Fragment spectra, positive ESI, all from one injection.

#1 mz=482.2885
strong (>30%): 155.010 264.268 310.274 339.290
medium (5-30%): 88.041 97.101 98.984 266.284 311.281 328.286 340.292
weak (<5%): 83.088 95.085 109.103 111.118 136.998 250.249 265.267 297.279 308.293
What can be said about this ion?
Tentatively the lipid LPS O-16:1 (C22H44NO8P, [M+H]+). Retention 420 s.
Peak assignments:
- 97.101 = C7H13+
- 98.984 = H4O4P+
- 155.010 = C3H8O5P+
- 264.268 = C18H34N+
- 266.284 = C18H36N+
- 310.274 = C19H36NO2+ (loss of C3H9O6P)
- 328.286 = C19H38NO3+ (loss of C3H7O5P)
- 339.290 = C21H39O3+ (loss of CH6NO5P)

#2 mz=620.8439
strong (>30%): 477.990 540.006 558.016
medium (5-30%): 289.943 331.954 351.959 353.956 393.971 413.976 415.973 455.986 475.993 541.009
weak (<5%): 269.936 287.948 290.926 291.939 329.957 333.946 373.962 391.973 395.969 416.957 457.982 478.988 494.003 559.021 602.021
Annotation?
Likely inorganic or metal-containing ion. Retention 252 s.

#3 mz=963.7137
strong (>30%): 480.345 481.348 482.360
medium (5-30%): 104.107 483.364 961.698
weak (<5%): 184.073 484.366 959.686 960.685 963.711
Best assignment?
Ion formula probably C48H105N2O12P2+. Likely class: Glycerophospholipids. Retention 432 s.
Peak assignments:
- 104.107 = C5H14NO+
- 482.360 = C24H53NO6P+
- 963.711 = precursor

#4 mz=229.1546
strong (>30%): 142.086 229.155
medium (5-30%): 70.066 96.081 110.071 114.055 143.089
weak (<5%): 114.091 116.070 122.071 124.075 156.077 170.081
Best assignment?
Tentatively Tmap, CC(C(=O)N1CCCC1C(=O)[O-])[N+](C)(C)C (C11H21N2O3, [M]+). Retention 22 s.
Possible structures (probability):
- Tmap, CC(C(=O)N1CCCC1C(=O)[O-])[N+](C)(C)C as [M]+ 0.67
- C[N+](C)(C)CCC(=O)N1CCCC1C(=O)O as [M]+ (in silico) 0.03
- not listed 0.30
Peak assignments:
- 70.066 = C4H8N+ (loss of C7H13NO3)
- 96.081 = C6H10N+ (loss of C5H11NO3)
- 114.055 = C5H8NO2+ (loss of C6H13NO)
- 114.091 = C6H12NO+ (loss of C5H9NO2)
- 142.086 = C7H12NO2+ (loss of C4H9NO)
- 229.155 = precursor

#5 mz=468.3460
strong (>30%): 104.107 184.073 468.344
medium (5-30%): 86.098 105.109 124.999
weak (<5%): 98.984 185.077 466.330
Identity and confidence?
Tentatively the lipid LPC O-15:0 (C23H50NO6P, [M+H]+). Retention 412 s.
Peak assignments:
- 98.984 = H4O4P+
- 104.107 = C5H14NO+
- 468.344 = precursor

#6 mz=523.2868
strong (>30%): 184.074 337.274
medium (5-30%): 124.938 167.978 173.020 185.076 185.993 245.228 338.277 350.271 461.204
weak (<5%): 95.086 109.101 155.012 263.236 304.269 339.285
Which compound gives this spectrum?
Tentatively the lipid LPS 18:2 (C24H44NO9P, [M+H]+). What was isolated is the M+1 isotope of that ion. Retention 399 s.

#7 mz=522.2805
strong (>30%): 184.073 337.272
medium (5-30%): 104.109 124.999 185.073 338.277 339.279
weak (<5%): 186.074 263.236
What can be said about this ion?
Tentatively the lipid LPS 18:2 (C24H44NO9P, [M+H]+). Retention 392 s.
Peak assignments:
- 124.999 = C2H6O4P+
- 263.236 = C18H31O+
- 337.272 = C21H37O3+ (loss of C3H8NO6P)

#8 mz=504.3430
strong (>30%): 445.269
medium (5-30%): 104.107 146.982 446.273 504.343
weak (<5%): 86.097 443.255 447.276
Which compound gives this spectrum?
Tentatively the lipid LPC O-16:0 (C24H52NO6P, [M+Na]+). Retention 430 s.
Peak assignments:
- 104.107 = C5H14NO+
- 146.982 = C2H5NaO4P+
- 445.269 = C21H43NaO6P+ (loss of C3H9N)
- 504.343 = precursor

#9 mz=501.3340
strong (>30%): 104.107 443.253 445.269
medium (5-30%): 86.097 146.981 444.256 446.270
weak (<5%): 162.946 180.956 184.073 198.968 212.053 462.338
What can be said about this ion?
Low-mass fragments fit 104.107 C5H14NO+, 86.097 C5H12N+. Commonly read as 104.107 (choline), though other structures fit. No confident formula. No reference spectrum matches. Retention 432 s.

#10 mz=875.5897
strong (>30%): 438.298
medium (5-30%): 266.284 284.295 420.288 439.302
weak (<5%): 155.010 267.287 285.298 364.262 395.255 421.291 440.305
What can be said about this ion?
Ion formula probably C42H89N2O12P2+. Retention 429 s.
Peak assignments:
- 266.284 = C18H36N+
- 284.295 = C18H38NO+
- 420.288 = C21H43NO5P+

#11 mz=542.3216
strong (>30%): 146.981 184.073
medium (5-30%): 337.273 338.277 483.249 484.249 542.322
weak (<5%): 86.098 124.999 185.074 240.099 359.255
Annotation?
Ion formula probably C26H50NNaO7P+. Retention 403 s.
Peak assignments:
- 146.981 = C2H5NaO4P+
- 483.249 = C23H41NaO7P+ (loss of C3H9N)
- 542.322 = precursor

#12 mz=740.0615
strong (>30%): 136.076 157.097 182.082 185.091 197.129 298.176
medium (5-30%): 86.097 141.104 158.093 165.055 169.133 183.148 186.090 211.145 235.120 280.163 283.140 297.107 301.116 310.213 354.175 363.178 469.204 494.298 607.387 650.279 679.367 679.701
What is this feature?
Low-mass fragments fit 136.076 C8H10NO+, 86.097 C5H12N+. Commonly read as 136.076 (tyrosine immonium), 86.097 (leucine or isoleucine immonium), though other structures fit. No confident formula. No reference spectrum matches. Retention 227 s.

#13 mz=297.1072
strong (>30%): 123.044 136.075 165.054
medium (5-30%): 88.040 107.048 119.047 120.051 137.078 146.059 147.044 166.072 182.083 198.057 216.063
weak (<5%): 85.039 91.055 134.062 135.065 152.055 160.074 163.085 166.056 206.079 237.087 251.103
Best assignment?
[M+H]+ of C13H16N2O6; probably Aspartyltyrosine, NC(CC(=O)O)C(=O)NC(Cc1ccc(O)cc1)C(=O)O or a near isomer. Retention 26 s.
Possible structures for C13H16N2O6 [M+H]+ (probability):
- Aspartyltyrosine, NC(CC(=O)O)C(=O)NC(Cc1ccc(O)cc1)C(=O)O 0.71
- NC(CC(=O)NC(Cc1ccc(O)cc1)C(=O)O)C(=O)O 0.03
- not listed 0.26
Peak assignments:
- 85.039 = C3H5N2O+
- 123.044 = C7H7O2+ (loss of C6H10N2O4)
- 136.075 = C8H10NO+ (loss of C5H7NO5)
- 146.059 = C9H8NO+ (loss of C4H9NO5)
- 147.044 = C9H7O2+ (loss of C4H10N2O4)
- 165.054 = C9H9O3+ (loss of C4H8N2O3)
- 166.072 = C5H12NO5+ (loss of C8H5NO)
- 182.083 = C12H10N2+•
- 237.087 = C11H13N2O4+ (loss of C2H4O2)

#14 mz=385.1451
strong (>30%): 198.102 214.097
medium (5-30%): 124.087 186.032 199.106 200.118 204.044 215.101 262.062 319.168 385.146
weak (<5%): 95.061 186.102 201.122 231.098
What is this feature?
Likely formula C18H20N6O2S ([M+H]+, ion C18H21N6O2S+). Retention 296 s.

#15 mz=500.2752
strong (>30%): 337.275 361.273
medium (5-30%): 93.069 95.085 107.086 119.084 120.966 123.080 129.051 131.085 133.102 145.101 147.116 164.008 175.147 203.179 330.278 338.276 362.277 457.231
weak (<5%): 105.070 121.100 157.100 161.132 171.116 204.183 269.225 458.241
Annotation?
Tentatively the lipid LPE 18:2 (C23H44NO7P, [M+Na]+). Retention 401 s.
Peak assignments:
- 93.069 = C7H9+
- 95.085 = C7H11+
- 105.070 = C8H9+
- 107.086 = C8H11+
- 123.080 = C8H11O+
- 131.085 = C10H11+
- 133.102 = C10H13+
- 145.101 = C11H13+
- 147.116 = C11H15+
- 164.008 = C2H8NNaO4P+
- 203.179 = C15H23+
- 337.275 = C21H37O3+ (loss of C2H7NNaO4P)
- 457.231 = C21H39NaO7P+ (loss of C2H5N)

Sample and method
Source given for the study: food metagenome
MS platform: maXis
Sample: method: C18 reverse phase UHPLC, maXis Impact HD, ESI positive, LC-MS/MS; extract: ethanol-water (19:1); material: black pig from Abruzzo
Dataset: GFOP - Food - Italy - Italy plate1
